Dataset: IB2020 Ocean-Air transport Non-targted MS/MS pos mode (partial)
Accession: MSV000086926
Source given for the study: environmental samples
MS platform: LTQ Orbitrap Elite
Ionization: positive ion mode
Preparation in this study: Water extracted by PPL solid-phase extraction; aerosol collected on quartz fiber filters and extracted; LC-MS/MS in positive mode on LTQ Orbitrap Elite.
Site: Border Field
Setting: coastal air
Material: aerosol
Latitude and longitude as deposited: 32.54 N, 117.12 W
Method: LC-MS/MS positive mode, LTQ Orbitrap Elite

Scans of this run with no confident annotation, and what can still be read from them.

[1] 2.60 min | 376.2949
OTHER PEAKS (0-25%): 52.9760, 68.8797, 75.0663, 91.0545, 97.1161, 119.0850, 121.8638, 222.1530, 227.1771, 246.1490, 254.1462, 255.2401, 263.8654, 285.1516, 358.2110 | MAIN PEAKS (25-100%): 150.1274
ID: By mass alone: 150.1274 C10H16N+, 119.0850 C9H11+. Ranked ion formulas (unconfirmed): C22H38N3O2+ 0.48.

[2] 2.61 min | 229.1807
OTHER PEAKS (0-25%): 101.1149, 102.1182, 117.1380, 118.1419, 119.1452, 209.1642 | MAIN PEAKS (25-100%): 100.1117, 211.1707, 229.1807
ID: Mass differences fit H2O to 211.1707.

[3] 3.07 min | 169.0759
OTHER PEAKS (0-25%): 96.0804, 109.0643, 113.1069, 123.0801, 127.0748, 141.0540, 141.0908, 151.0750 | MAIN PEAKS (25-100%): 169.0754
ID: No annotation.

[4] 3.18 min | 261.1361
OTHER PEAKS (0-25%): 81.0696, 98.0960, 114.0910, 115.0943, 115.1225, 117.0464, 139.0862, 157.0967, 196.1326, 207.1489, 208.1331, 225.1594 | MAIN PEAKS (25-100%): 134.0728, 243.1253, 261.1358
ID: Ion formula probably C12H22ClN2O2+.
Fragment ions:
- 98.0960 = C6H12N+
- 114.0910 = C6H12NO+
- 134.0728 = C6H13ClN+
- 207.1489 = C12H19N2O+ loss of H3ClO
- 225.1594 = C12H21N2O2+ loss of HCl
- 243.1253 = C12H20ClN2O+ loss of H2O
- 261.1358 = C12H22ClN2O2+ (precursor)

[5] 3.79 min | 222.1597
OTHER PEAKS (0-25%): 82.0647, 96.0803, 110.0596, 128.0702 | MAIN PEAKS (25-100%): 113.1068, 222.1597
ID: Likely formula C12H19N3O ([M+H]+, ion C12H20N3O+).
Fragment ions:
- 82.0647 = C5H8N+
- 110.0596 = C6H8NO+
- 113.1068 = C6H13N2+
- 222.1597 = C12H20N3O+ (precursor)
Chance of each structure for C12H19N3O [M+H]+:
- 13% CC(CCC#N)c1nc(CC(C)(C)C)no1
- 9% 4-[3-(3-methylbutyl)-1,2,4-oxadiazol-5-yl]pentanenitrile, CC(C)CCc1noc(C(C)CCC#N)n1
- 78% something else

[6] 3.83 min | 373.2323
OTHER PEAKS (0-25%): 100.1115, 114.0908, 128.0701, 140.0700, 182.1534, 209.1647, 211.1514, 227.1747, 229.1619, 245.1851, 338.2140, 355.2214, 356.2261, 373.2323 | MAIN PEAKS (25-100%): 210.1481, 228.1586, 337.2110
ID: [M+H]+ of C18H32N2O6; best candidate, uncertain: O=C(O)CCCCC(=O)NCCCCCCNC(=O)CCCCC(=O)O.
Fragment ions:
- 114.0908 = C6H12NO+
- 210.1481 = C12H20NO2+
- 227.1747 = C12H23N2O2+
- 228.1586 = C12H22NO3+
- 245.1851 = C12H25N2O3+
- 337.2110 = C18H29N2O4+ loss of 2 H2O
- 355.2214 = C18H31N2O5+ loss of H2O
- 373.2323 = C18H33N2O6+ (precursor)
Chance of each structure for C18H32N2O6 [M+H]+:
- 68% O=C(O)CCCCC(=O)NCCCCCCNC(=O)CCCCC(=O)O
- 4% CC1(C)OC(=O)N(CCCCCCN2C(=O)OC(C)(C)C2(C)O)C1(C)O
- 28% something else

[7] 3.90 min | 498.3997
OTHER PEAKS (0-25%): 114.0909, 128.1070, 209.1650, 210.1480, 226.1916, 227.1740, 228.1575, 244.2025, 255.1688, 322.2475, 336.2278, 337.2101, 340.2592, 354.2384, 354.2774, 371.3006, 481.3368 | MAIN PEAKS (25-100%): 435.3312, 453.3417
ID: Mass differences fit C2H7N to 453.3417.

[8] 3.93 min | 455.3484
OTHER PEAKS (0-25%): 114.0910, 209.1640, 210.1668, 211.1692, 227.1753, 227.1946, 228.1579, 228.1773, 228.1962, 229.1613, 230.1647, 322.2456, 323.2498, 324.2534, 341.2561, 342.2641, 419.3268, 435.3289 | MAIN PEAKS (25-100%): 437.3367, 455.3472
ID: Mass differences fit H2O to 437.3367. Ranked ion formulas (unconfirmed): C25H47N2O5+ 0.69. Top candidate: [M+H]+ of C25H46N2O5. Under C25H47N2O5+: main product ions: 437.3367 C25H45N2O4+, 342.2641 C19H36NO4+, 324.2534 C19H34NO3+, 209.1640 C12H21N2O+.

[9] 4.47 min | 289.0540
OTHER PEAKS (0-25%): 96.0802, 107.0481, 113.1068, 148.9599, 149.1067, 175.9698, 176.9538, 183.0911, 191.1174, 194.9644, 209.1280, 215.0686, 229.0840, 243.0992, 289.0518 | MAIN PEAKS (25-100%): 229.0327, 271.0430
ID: Likely formula C11H17BrN2O2 ([M+H]+, ion C11H18BrN2O2+).
Fragment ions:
- 113.1068 = C6H13N2+
- 191.1174 = C11H15N2O+ loss of H3BrO
- 229.0327 = C9H14BrN2+ loss of C2H4O2
- 271.0430 = C11H16BrN2O+ loss of H2O
- 289.0518 = C11H18BrN2O2+ (precursor)

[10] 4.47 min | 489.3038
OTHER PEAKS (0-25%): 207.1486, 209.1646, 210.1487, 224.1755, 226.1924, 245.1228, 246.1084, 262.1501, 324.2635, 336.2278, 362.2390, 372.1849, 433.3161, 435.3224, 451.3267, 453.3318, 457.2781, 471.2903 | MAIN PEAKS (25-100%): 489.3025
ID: Ion formula probably C24H42N4NaO5+. This ion alone may not settle the call.

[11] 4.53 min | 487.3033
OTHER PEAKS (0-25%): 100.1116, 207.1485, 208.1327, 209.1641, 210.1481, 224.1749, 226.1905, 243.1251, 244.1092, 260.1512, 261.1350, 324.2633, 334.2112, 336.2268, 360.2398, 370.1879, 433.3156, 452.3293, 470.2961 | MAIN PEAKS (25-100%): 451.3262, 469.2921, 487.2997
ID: Mass differences fit H2O to 469.2921, HCl to 451.3262.

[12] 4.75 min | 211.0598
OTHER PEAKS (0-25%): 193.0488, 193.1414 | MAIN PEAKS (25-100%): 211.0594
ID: Composition C10H11O5+; not identified further. This ion alone may not settle the call.

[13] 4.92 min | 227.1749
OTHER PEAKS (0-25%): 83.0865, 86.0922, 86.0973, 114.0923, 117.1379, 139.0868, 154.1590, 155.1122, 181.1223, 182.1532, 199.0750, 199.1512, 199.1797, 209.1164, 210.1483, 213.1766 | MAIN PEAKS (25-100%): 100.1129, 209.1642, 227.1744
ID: Composition C12H23N2O2+; not identified further. A better scan would help confirm this.

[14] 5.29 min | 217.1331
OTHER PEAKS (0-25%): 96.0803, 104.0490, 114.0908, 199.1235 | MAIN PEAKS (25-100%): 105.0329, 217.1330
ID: Likely formula C13H16N2O ([M+H]+, ion C13H17N2O+). Likely class: Benzene and substituted derivatives.
Fragment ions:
- 105.0329 = C7H5O+
- 217.1330 = C13H17N2O+ (precursor)
Chance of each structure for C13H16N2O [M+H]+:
- 19% N-(3,4,5,6-tetrahydro-2H-azepin-7-yl)benzamide, O=C(NC1=NCCCCC1)c1ccccc1
- 4% N-(1-methylpiperidin-2-ylidene)benzamide, CN1CCCCC1=NC(=O)c1ccccc1
- 77% something else

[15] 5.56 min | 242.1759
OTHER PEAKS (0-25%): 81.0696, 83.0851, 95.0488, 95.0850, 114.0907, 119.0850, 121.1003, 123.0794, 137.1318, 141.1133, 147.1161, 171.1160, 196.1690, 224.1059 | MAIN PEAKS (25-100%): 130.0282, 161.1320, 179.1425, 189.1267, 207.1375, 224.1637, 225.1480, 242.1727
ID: By mass alone: 171.1160 C13H15+, 137.1318 C10H17+, 121.1003 C9H13+, 95.0850 C7H11+, 83.0851 C6H11+, 81.0696 C6H9+.

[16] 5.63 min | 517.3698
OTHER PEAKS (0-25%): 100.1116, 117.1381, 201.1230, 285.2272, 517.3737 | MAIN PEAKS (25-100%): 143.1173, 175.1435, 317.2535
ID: Likely formula C24H48N6O6 ([M+H]+, ion C24H49N6O6+). A better scan would help confirm this.
Fragment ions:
- 117.1381 = C6H17N2+
- 143.1173 = C7H15N2O+
- 175.1435 = C8H19N2O2+
- 285.2272 = C14H29N4O2+
- 317.2535 = C15H33N4O3+
- 517.3737 = C24H49N6O6+ (precursor)
Chance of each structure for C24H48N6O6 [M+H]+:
- 15% COC(=O)NCCCCCCNC(=O)NCCCCCCNC(=O)NCCCCCCNC(=O)OC (in silico)
- 85% something else

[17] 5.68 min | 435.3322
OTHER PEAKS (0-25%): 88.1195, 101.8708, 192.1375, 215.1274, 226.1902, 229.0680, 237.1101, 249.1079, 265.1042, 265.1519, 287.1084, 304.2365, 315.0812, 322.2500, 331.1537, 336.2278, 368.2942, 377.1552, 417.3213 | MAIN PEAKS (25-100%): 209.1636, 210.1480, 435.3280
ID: Ranked ion formulas (unconfirmed): C24H43N4O3+ 0.81. Top candidate: [M+H]+ of C24H42N4O3. Under C24H43N4O3+: fragments: 417.3213 C24H41N4O2+, 336.2278 C18H30N3O3+, 226.1902 C12H24N3O+, 215.1274 C12H15N4+, 210.1480 C12H20NO2+, 209.1636 C12H21N2O+, 192.1375 C12H18NO+.

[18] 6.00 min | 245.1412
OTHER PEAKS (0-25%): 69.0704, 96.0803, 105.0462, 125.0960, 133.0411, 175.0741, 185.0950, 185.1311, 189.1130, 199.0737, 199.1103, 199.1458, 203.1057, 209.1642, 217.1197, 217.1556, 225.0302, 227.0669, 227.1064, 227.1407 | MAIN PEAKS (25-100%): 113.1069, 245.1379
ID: Mass differences fit HCl to 209.1642. By mass alone: 113.1069 C6H13N2+, 96.0803 C6H10N+, 69.0704 C5H9+.

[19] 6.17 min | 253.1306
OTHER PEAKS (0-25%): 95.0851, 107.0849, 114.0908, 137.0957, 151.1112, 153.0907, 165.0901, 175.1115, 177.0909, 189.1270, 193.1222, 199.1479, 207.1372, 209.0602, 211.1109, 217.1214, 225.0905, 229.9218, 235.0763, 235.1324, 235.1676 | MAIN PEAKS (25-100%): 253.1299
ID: Ion formula probably C14H18N2NaO+. This ion alone may not settle the call.

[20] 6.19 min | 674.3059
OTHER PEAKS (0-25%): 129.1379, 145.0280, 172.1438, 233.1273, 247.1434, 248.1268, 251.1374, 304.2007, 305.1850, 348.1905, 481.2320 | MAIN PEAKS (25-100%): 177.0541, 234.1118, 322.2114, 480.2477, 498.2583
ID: [M+H]+ of C37H43N3O9; best candidate, uncertain: N(1),N(5),N(10)-triferuloyl spermidine, COc1cc(C=CC(=O)NCCCCN(CCCNC(=O)C=Cc2ccc(O)c(OC)c2)C(=O)C=Cc2ccc(O)c(OC)c2)ccc1O.
Fragment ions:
- 145.0280 = C9H5O2+
- 177.0541 = C10H9O3+
- 234.1118 = C13H16NO3+
- 248.1268 = C14H18NO3+
- 304.2007 = C17H26N3O2+
- 305.1850 = C17H25N2O3+
- 322.2114 = C17H28N3O3+
- 348.1905 = C18H26N3O4+
- 480.2477 = C27H34N3O5+
- 481.2320 = C27H33N2O6+
- 498.2583 = C27H36N3O6+
Chance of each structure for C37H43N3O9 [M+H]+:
- 54% N(1),N(5),N(10)-triferuloyl spermidine, COc1cc(C=CC(=O)NCCCCN(CCCNC(=O)C=Cc2ccc(O)c(OC)c2)C(=O)C=Cc2ccc(O)c(OC)c2)ccc1O
- 4% COc1cc(C=CC(=O)C(CCCNCCCN)N(C(=O)C=Cc2ccc(O)c(OC)c2)C(=O)C=Cc2ccc(O)c(OC)c2)ccc1O
- 42% something else

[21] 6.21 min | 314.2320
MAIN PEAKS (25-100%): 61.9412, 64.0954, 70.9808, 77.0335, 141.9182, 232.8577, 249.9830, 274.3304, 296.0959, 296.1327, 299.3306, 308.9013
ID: Composition C17H32NO4+; not identified further. A better scan would help confirm this.

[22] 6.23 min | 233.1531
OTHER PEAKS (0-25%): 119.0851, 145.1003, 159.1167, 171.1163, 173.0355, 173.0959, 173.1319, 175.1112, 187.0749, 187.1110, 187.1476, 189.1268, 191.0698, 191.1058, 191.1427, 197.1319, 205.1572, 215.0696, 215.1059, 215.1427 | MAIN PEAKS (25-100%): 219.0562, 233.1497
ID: Mass differences fit H2O to 215.1427, C2H2O to 191.1427, CH2O2 to 187.1476, C2H4O2 to 173.1319. By mass alone: 173.1319 C13H17+, 171.1163 C13H15+, 159.1167 C12H15+, 145.1003 C11H13+, 119.0851 C9H11+.
